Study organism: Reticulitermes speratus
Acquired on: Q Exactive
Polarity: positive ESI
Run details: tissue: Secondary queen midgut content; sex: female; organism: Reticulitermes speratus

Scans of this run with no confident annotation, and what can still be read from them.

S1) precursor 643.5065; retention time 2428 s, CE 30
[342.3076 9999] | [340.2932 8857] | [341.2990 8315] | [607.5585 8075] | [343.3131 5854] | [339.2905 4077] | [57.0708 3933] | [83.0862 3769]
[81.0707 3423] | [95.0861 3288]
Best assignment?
Tentative composition C39H72KO4+. Another ion of the same compound would help confirm this. Much of the strong signal is not assigned to this ion.

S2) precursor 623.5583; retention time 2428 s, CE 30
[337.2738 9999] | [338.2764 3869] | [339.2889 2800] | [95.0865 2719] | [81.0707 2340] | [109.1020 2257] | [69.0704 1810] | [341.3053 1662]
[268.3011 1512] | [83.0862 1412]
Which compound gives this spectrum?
No confident formula. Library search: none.

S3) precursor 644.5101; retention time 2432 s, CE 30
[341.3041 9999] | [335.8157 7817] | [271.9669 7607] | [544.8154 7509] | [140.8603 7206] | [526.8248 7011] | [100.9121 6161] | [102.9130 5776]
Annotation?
Likely inorganic or metal-containing ion.

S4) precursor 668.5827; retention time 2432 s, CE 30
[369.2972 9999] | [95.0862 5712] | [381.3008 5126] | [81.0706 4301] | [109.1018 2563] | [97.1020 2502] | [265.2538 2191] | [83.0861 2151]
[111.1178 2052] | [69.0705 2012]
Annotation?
No confident formula. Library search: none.

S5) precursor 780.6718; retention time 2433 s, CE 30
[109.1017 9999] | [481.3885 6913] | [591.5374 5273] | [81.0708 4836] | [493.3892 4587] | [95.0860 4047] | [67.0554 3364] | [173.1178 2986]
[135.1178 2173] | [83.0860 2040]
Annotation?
Tentative composition C47H90NO7+.
Peak assignments: m/z 67.0554 C5H7+; m/z 81.0708 C6H9+; m/z 83.0860 C6H11+; m/z 95.0860 C7H11+; m/z 109.1017 C8H13+; m/z 135.1178 C10H15+; m/z 173.1178 C9H17O3+; m/z 493.3892 C30H53O5+; m/z 591.5374 C38H71O4+ loss of C9H19NO3

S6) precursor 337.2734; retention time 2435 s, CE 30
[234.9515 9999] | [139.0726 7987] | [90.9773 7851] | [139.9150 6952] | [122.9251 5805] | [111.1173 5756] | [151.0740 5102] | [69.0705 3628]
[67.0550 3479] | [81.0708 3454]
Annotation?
Ion formula C21H37O3+; adduct and structure open. May be an in-source fragment. Much of the strong signal is not assigned to this ion. The spectrum may be mixed.

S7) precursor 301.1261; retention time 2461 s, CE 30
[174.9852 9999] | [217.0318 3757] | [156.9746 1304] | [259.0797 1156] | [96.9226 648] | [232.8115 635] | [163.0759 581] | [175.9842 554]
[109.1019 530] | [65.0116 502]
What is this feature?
Precursor loses C3H6 to 259.0797. Formula candidates: C18H21O2S+ 0.54. If C18H21O2S+: fragment formulas: 259.0797 C15H15O2S+, 217.0318 C12H9O2S+, 163.0759 C10H11O2+, 109.1019 C8H13+. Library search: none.

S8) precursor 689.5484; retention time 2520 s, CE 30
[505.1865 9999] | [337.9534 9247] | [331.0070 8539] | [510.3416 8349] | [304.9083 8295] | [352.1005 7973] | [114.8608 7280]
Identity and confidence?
Ion formula C41H78KO5+; adduct and structure open. Another ion of the same compound would help confirm this. Much of the strong signal is not assigned to this ion.

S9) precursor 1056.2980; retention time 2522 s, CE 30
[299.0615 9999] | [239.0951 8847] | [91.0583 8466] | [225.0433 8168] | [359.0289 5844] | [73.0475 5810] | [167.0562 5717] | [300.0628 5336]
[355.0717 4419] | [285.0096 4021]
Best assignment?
Likely siloxane background ion.

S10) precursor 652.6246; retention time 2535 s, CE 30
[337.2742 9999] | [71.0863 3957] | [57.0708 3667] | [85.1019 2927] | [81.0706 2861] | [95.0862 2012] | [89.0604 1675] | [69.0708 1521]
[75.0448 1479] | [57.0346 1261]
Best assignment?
No confident formula. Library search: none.

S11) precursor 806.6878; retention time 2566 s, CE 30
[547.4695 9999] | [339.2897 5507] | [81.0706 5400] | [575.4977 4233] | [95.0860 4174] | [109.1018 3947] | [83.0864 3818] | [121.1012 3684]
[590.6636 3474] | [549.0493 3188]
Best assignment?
No confident formula. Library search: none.

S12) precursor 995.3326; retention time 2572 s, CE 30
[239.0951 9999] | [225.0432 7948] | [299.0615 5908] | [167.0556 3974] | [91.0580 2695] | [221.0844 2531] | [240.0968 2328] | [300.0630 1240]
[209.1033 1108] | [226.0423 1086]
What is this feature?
Likely siloxane background ion.

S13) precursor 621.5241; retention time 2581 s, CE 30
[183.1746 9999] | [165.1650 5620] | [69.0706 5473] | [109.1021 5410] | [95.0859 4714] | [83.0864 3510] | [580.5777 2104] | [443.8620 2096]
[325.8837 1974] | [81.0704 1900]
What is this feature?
No confident formula. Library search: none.

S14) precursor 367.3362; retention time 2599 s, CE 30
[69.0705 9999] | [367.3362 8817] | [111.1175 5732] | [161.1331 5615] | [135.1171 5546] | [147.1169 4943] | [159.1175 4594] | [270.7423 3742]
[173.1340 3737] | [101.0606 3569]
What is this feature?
Formula candidates: C27H43+ 0.85. If C27H43+: assigned ions: 161.1331 C12H17+, 159.1175 C12H15+, 147.1169 C11H15+, 135.1171 C10H15+, 111.1175 C8H15+, 69.0705 C5H9+. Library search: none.

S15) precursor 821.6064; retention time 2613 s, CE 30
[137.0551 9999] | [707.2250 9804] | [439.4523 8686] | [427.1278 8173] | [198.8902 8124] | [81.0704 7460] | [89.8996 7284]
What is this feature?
Tentative composition C50H86KO6+. Another ion of the same compound would help confirm this. Much of the strong signal is not assigned to this ion.

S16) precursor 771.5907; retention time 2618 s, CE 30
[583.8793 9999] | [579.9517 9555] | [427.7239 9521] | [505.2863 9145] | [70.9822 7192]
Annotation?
Ion formula C46H84KO6+; adduct and structure open. Another ion of the same compound would help confirm this. Much of the strong signal is not assigned to this ion.

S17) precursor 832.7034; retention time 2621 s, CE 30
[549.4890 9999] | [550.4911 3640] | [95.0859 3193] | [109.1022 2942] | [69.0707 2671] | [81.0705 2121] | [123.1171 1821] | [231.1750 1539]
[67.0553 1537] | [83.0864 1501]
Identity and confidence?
No confident formula. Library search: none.

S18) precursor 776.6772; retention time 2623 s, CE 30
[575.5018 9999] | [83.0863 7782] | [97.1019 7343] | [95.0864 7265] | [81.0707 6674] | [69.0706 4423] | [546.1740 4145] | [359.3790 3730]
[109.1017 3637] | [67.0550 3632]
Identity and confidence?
Ion formula C48H90NO6+; adduct and structure open.
Peak assignments: m/z 67.0550 C5H7+; m/z 69.0706 C5H9+; m/z 81.0707 C6H9+; m/z 83.0863 C6H11+; m/z 95.0864 C7H11+; m/z 97.1019 C7H13+; m/z 109.1017 C8H13+

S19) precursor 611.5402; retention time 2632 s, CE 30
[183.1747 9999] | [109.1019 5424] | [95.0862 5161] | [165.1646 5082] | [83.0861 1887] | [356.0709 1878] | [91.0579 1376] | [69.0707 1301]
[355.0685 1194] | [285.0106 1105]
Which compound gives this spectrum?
Formula candidates: C41H71O3+ 0.86. Top candidate: [M+H]+ of C41H70O3. If C41H71O3+: peaks explained: 183.1747 C12H23O+, 165.1646 C12H21+, 109.1019 C8H13+, 95.0862 C7H11+, 83.0861 C6H11+, 69.0707 C5H9+. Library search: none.

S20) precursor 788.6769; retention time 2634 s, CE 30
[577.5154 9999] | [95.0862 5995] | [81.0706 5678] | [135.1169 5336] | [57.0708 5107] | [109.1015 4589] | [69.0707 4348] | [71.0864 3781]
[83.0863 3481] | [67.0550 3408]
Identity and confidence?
Ion formula C49H90NO6+; adduct and structure open. Class: Glycerolipids.
Peak assignments: m/z 57.0708 C4H9+; m/z 67.0550 C5H7+; m/z 69.0707 C5H9+; m/z 71.0864 C5H11+; m/z 81.0706 C6H9+; m/z 83.0863 C6H11+; m/z 95.0862 C7H11+; m/z 109.1015 C8H13+; m/z 135.1169 C10H15+

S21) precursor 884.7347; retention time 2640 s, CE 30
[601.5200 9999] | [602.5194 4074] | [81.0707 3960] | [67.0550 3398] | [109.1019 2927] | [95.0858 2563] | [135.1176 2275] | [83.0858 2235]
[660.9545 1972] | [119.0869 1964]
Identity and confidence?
No confident formula. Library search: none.

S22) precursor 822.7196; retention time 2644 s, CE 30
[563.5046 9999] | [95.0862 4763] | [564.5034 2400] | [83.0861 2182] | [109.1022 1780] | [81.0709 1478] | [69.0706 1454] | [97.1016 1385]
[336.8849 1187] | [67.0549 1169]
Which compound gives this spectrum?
No confident formula. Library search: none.

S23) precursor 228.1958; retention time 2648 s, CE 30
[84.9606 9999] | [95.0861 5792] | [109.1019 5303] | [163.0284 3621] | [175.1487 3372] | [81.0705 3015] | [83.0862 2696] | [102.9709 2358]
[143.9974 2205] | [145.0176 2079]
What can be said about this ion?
Ion formula C13H26NO2+; adduct and structure open.
Peak assignments: m/z 81.0705 C6H9+ loss of C7H17NO2; m/z 83.0862 C6H11+ loss of C7H15NO2; m/z 95.0861 C7H11+ loss of C6H15NO2; m/z 109.1019 C8H13+ loss of C5H13NO2; m/z 175.1487 C13H19+ loss of 2 H2O + NH3

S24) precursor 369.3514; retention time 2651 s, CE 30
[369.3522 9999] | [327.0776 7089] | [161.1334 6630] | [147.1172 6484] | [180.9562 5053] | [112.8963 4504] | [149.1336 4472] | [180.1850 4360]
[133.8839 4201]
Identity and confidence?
Tentative composition C27H45+. This spectrum alone may not be enough to confirm it.

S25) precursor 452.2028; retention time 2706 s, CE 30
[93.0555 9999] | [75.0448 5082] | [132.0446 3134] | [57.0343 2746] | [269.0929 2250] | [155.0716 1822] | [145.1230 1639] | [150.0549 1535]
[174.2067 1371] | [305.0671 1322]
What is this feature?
C21H30N3O8+; most likely C21H26N2O8 as [M+NH4]+. No structure assigned. Class: Benzene and substituted derivatives. A better scan would help confirm this.
Chance of each structure for C21H26N2O8 [M+NH4]+: O=C(Nc1ccc(Cc2ccc(NC(=O)OCC(O)CO)cc2)cc1)OCC(O)CO (in silico) (0.17); O=C(Nc1ccc(Cc2ccc(NC(=O)OC(CO)CO)cc2)cc1)OC(CO)CO (0.05); other (0.78)
Peak assignments: m/z 57.0343 C3H5O+; m/z 75.0448 C3H7O2+; m/z 93.0555 C3H9O3+; m/z 132.0446 C8H6NO+; m/z 145.1230 C8H17O2+; m/z 150.0549 C8H8NO2+; m/z 155.0716 C8H11O3+; m/z 305.0671 C15H13O7+ loss of C6H17N3O

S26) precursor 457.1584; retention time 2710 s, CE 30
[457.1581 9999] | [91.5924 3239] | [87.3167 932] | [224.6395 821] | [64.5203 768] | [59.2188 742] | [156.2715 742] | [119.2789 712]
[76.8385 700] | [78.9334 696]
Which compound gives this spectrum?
Tentative composition C21H26N2NaO8+. Another ion of the same compound would help confirm this.

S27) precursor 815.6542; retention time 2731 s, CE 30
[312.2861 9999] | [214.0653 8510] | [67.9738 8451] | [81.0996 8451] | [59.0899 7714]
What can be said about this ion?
Tentative composition C49H92KO6+. Another ion of the same compound would help confirm this. Much of the strong signal is not assigned to this ion.

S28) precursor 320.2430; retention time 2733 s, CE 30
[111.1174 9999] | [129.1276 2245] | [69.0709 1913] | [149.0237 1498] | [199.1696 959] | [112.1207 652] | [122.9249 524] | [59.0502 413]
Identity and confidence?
Formula candidates: C16H34NO5+ 0.80. If C16H34NO5+: assigned ions: 199.1696 C12H23O2+, 129.1276 C8H17O+, 111.1174 C8H15+, 69.0709 C5H9+, 59.0502 C3H7O+. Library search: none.

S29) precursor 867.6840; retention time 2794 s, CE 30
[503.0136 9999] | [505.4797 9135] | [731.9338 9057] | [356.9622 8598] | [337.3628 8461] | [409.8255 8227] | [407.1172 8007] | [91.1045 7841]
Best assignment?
Ion formula C53H96KO6+; adduct and structure open. Another ion of the same compound would help confirm this. Much of the strong signal is not assigned to this ion.

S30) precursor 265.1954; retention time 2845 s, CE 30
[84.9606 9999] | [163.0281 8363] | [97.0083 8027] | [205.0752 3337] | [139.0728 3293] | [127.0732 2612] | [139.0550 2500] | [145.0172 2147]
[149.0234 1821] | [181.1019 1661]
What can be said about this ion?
No confident formula. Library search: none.

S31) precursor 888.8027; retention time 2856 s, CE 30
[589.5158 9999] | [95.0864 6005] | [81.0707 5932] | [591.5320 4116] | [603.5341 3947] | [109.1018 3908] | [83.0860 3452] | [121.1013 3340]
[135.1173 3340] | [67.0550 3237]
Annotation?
Ion formula C56H106NO6+; adduct and structure open. Class: Glycerolipids.
Peak assignments: m/z 67.0550 C5H7+; m/z 81.0707 C6H9+; m/z 83.0860 C6H11+; m/z 95.0864 C7H11+; m/z 109.1018 C8H13+; m/z 121.1013 C9H13+; m/z 135.1173 C10H15+

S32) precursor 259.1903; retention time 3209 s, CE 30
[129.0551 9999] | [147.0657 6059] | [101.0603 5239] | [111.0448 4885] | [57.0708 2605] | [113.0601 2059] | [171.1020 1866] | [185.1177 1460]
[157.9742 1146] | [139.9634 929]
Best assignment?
[M+H]+ of C14H26O4; best candidate, uncertain: dibutyladipate, CCCCOC(=O)CCCCC(=O)OCCCC. Class: Fatty Acyls.
Chance of each structure for C14H26O4 [M+H]+: dibutyladipate, CCCCOC(=O)CCCCC(=O)OCCCC (0.53); Diisobutyl adipate, CC(C)COC(=O)CCCCC(=O)OCC(C)C (0.19); other (0.28)
Peak assignments: m/z 57.0708 C4H9+; m/z 101.0603 C5H9O2+ loss of C9H18O2; m/z 111.0448 C6H7O2+ loss of C8H20O2; m/z 113.0601 C6H9O2+ loss of C8H18O2; m/z 129.0551 C6H9O3+ loss of C8H18O; m/z 147.0657 C6H11O4+ loss of C8H16; m/z 171.1020 C9H15O3+ loss of C5H12O; m/z 185.1177 C10H17O3+ loss of C4H10O

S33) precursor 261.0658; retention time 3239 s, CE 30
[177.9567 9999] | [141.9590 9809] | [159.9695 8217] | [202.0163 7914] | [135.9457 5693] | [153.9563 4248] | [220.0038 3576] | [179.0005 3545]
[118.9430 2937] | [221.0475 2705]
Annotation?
Reads as iron adduct ion (FeC9H19NO4+).

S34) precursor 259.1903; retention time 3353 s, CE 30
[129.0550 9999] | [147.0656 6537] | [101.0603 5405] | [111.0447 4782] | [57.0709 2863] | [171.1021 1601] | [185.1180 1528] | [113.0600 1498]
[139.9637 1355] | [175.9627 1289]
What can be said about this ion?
[M+H]+ of C14H26O4; best candidate, uncertain: dibutyladipate, CCCCOC(=O)CCCCC(=O)OCCCC. Class: Fatty Acyls.
Chance of each structure for C14H26O4 [M+H]+: dibutyladipate, CCCCOC(=O)CCCCC(=O)OCCCC (0.52); Diisobutyl adipate, CC(C)COC(=O)CCCCC(=O)OCC(C)C (0.19); other (0.29)
Peak assignments: m/z 57.0709 C4H9+; m/z 101.0603 C5H9O2+ loss of C9H18O2; m/z 111.0447 C6H7O2+ loss of C8H20O2; m/z 113.0600 C6H9O2+ loss of C8H18O2; m/z 129.0550 C6H9O3+ loss of C8H18O; m/z 147.0656 C6H11O4+ loss of C8H16; m/z 171.1021 C9H15O3+ loss of C5H12O; m/z 185.1180 C10H17O3+ loss of C4H10O
